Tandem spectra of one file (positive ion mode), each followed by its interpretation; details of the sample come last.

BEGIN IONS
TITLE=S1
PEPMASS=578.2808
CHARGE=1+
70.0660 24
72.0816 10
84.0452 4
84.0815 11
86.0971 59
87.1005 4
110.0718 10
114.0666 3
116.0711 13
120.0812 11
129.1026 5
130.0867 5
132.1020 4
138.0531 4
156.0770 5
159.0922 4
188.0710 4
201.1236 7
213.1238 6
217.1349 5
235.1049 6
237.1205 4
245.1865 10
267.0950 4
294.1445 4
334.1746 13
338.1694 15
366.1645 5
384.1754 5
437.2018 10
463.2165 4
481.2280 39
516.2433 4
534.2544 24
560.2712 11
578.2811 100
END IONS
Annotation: Ion C25H41N5NaO9+, likely [M+Na]+ of C25H41N5O9; structure open. Eluted at 9.8 min.
Fragment ions: 70.0660: C4H8N+; 72.0816: C4H10N+; 84.0452: C4H6NO+; 84.0815: C5H10N+; 86.0971: C5H12N+; 110.0718: C5H8N3+; 114.0666: C4H8N3O+; 116.0711: C5H10NO2+; 120.0812: C8H10N+; 129.1026: C6H13N2O+; 130.0867: C6H12NO2+; 132.1020: C6H14NO2+; 138.0531: C5H9NNaO2+; 156.0770: C6H10N3O2+; 159.0922: C10H11N2+; 188.0710: C11H10NO2+; 201.1236: C9H17N2O3+; 213.1238: C10H17N2O3+; 217.1349: C13H17N2O+; 235.1049: C7H15N4O5+; 237.1205: C7H17N4O5+; 245.1865: C12H25N2O3+; 437.2018: C18H30N4NaO7+ (loss of C7H11NO2); 463.2165: C20H32N4NaO7+ (loss of C5H9NO2); 481.2280: C20H34N4NaO8+ (loss of C5H7NO); 516.2433: C23H35N5NaO7+ (loss of C2H6O2); 534.2544: C23H37N5NaO8+ (loss of C2H4O); 560.2712: C25H39N5NaO8+ (loss of H2O); 578.2811: C25H41N5NaO9+ (precursor)

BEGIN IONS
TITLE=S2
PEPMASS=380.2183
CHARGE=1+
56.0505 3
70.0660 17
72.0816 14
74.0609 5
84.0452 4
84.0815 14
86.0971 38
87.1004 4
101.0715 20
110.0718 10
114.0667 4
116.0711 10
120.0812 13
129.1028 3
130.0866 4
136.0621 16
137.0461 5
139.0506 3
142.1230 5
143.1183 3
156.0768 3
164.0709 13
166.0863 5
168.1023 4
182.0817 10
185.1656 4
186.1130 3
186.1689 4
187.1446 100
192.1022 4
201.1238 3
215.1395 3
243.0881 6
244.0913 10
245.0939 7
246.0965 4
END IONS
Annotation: [M+H]+ of C19H29N3O5; a weak lead is Thr-Leu-Phe, CC(C)CC(NC(=O)C(N)C(C)O)C(=O)NC(Cc1ccccc1)C(=O)O or something close to it. Class: Polypeptides. Eluted at 9.8 min.
Fragment ions: 70.0660: C4H8N+; 72.0816: C4H10N+; 74.0609: C3H8NO+; 84.0452: C4H6NO+; 84.0815: C5H10N+; 86.0971: C5H12N+; 101.0715: C4H9N2O+; 110.0718: C5H8N3+; 116.0711: C5H10NO2+; 120.0812: C8H10N+; 142.1230: C8H16NO+; 164.0709: C9H10NO2+; 166.0863: C9H12NO2+; 168.1023: C9H14NO2+; 182.0817: C9H12NO3+ (loss of C10H18N2O2); 187.1446: C9H19N2O2+ (loss of C10H11NO3)

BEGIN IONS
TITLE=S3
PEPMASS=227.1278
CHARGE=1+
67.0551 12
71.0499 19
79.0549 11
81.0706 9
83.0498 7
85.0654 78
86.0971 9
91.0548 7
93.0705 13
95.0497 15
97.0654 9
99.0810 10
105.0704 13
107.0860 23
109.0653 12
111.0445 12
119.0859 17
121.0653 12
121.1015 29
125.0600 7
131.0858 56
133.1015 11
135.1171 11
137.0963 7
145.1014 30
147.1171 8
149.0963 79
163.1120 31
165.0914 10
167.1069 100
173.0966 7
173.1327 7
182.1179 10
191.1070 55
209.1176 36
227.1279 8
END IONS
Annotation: Likely 12-hydroxyjasmonic acid, O=C(O)CC1CCC(=O)C1CC=CCCO or a close isomer (C12H18O4, [M+H]+). Class: Fatty Acyls. Eluted at 9.8 min.
Candidates for C12H18O4 [M+H]+, with the chance of each: 12-hydroxyjasmonic acid, O=C(O)CC1CCC(=O)C1CC=CCCO: 0.44; 5-[2-(5-acetyloxolan-2-yl)ethyl]oxolan-2-one, CC(=O)C1CCC(CCC2CCC(=O)O2)O1: 0.03; something else: 0.53
Fragment ions: 67.0551: C5H7+ (loss of C7H12O4); 71.0499: C4H7O+ (loss of C8H12O3); 79.0549: C6H7+ (loss of C6H12O4); 81.0706: C6H9+ (loss of C6H10O4); 83.0498: C5H7O+ (loss of C7H12O3); 85.0654: C5H9O+ (loss of C7H10O3); 91.0548: C7H7+ (loss of C5H12O4); 93.0705: C7H9+ (loss of C5H10O4); 95.0497: C6H7O+ (loss of C6H12O3); 97.0654: C6H9O+ (loss of C6H10O3); 99.0810: C6H11O+ (loss of C6H8O3); 105.0704: C8H9+ (loss of C4H10O4); 107.0860: C8H11+ (loss of C4H8O4); 109.0653: C7H9O+ (loss of C5H10O3); 111.0445: C6H7O2+ (loss of C6H12O2); 119.0859: C9H11+ (loss of C3H8O4); 121.0653: C8H9O+ (loss of C4H10O3); 121.1015: C9H13+ (loss of C3H6O4); 125.0600: C7H9O2+ (loss of C5H10O2); 131.0858: C10H11+ (loss of C2H8O4); 133.1015: C10H13+ (loss of C2H6O4); 135.1171: C10H15+ (loss of C2H4O4); 137.0963: C9H13O+ (loss of C3H6O3); 145.1014: C11H13+ (loss of CH6O4); 147.1171: C11H15+ (loss of CH4O4); 149.0963: C10H13O+ (loss of C2H6O3); 163.1120: C11H15O+ (loss of CH2O2 + H2O); 165.0914: C10H13O2+ (loss of C2H6O2); 167.1069: C10H15O2+ (loss of C2H4O2); 173.0966: C12H13O+ (loss of 3 H2O); 191.1070: C12H15O2+ (loss of 2 H2O); 209.1176: C12H17O3+ (loss of H2O); 227.1279: C12H19O4+ (precursor)

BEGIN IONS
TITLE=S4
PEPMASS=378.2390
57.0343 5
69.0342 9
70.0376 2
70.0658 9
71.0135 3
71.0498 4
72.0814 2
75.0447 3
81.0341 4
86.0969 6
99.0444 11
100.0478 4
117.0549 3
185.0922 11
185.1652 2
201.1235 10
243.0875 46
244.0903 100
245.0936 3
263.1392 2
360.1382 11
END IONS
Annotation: Ion formula C20H32N3O4+; adduct and structure open. Some main peaks are unassigned, so the spectrum may be mixed. Eluted at 9.8 min.

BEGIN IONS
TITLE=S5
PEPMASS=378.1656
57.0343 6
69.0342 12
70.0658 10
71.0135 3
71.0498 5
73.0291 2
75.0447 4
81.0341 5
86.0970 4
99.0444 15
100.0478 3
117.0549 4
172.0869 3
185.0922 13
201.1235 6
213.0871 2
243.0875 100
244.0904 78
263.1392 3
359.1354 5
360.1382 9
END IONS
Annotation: [M+H]+ of C18H23N3O6; a weak lead is Asp-Phe-Pro, NC(CC(=O)O)C(=O)NC(Cc1ccccc1)C(=O)N1CCCC1C(=O)O or something close to it. This scan alone may not settle the call. Eluted at 9.8 min.
Candidates for C18H23N3O6 [M+H]+, with the chance of each: Asp-Phe-Pro, NC(CC(=O)O)C(=O)NC(Cc1ccccc1)C(=O)N1CCCC1C(=O)O: 0.56; something else: 0.44
Fragment ions: 57.0343: C3H5O+; 69.0342: C4H5O+; 70.0658: C4H8N+; 71.0498: C4H7O+; 81.0341: C5H5O+; 86.0970: C5H12N+; 99.0444: C5H7O2+; 117.0549: C5H9O3+; 185.0922: C8H13N2O3+ (loss of C10H11NO3); 201.1235: C9H17N2O3+ (loss of C9H7NO3); 243.0875: C11H15O6+ (loss of C7H9N3)

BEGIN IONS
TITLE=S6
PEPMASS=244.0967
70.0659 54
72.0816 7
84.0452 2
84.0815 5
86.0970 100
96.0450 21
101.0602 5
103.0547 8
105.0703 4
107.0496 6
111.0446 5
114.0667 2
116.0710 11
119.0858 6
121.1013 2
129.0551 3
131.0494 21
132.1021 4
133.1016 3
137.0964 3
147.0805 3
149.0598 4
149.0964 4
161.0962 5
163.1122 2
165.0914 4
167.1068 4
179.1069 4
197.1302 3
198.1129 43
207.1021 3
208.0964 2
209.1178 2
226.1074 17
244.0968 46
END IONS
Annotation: Best ion formula, uncertain: C14H14NO3+. Possibly formed in the source. Eluted at 9.8 min.

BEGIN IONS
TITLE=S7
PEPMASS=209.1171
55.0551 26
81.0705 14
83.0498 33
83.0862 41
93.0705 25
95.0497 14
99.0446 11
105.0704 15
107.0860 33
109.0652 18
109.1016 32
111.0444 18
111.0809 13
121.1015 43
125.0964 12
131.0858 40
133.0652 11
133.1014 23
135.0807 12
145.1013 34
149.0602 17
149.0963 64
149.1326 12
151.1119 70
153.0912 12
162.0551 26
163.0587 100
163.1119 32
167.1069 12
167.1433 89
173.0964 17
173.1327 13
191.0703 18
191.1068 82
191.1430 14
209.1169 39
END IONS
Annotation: Ion formula C12H17O3+; adduct and structure open. Eluted at 9.8 min.
Fragment ions: 55.0551: C4H7+ (loss of C8H10O3); 81.0705: C6H9+ (loss of C6H8O3); 83.0498: C5H7O+ (loss of C7H10O2); 83.0862: C6H11+ (loss of C6H6O3); 93.0705: C7H9+ (loss of C5H8O3); 95.0497: C6H7O+ (loss of C6H10O2); 99.0446: C5H7O2+ (loss of C7H10O); 105.0704: C8H9+ (loss of C4H8O3); 107.0860: C8H11+ (loss of C4H6O3); 109.0652: C7H9O+ (loss of C5H8O2); 109.1016: C8H13+ (loss of C4H4O3); 111.0444: C6H7O2+ (loss of C6H10O); 111.0809: C7H11O+ (loss of C5H6O2); 121.1015: C9H13+ (loss of C3H4O3); 125.0964: C8H13O+ (loss of C4H4O2); 131.0858: C10H11+ (loss of C2H6O3); 133.0652: C9H9O+ (loss of C3H8O2); 133.1014: C10H13+ (loss of C2H4O3); 135.0807: C9H11O+ (loss of C3H6O2); 145.1013: C11H13+ (loss of CH2O2 + H2O); 149.0602: C9H9O2+ (loss of C3H8O); 149.0963: C10H13O+ (loss of C2H4O2); 151.1119: C10H15O+ (loss of C2H2O2); 153.0912: C9H13O2+ (loss of C3H4O); 163.1119: C11H15O+ (loss of CH2O2); 167.1069: C10H15O2+ (loss of C2H2O); 173.0964: C12H13O+ (loss of 2 H2O); 191.1068: C12H15O2+ (loss of H2O); 209.1169: C12H17O3+ (precursor)

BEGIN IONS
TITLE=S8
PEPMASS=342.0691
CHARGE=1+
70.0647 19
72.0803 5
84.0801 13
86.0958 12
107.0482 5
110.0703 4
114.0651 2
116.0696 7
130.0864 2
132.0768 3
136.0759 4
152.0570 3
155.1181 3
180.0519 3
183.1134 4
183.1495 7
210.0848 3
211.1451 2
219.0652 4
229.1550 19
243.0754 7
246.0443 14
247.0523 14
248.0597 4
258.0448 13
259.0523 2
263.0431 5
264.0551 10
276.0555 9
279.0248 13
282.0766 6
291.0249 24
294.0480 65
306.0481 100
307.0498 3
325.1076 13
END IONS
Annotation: Mass differences fit 2 H2O to 306.0481. Fragments with one fitting formula: 72.0803 C4H10N+, 70.0647 C4H8N+. Formula candidates: C17H10F2N3O3+ 0.72; C11H20NO7S2+ 0.12. The first would be C17H9F2N3O3 as [M+H]+. Eluted at 9.8 min.

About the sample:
Source given for the study: C57BL/6
Mass spectrometer: Q-Exactive
Study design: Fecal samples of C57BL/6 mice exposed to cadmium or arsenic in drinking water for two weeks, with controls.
Method: nanoLC Q-Exactive positive DDA
Title: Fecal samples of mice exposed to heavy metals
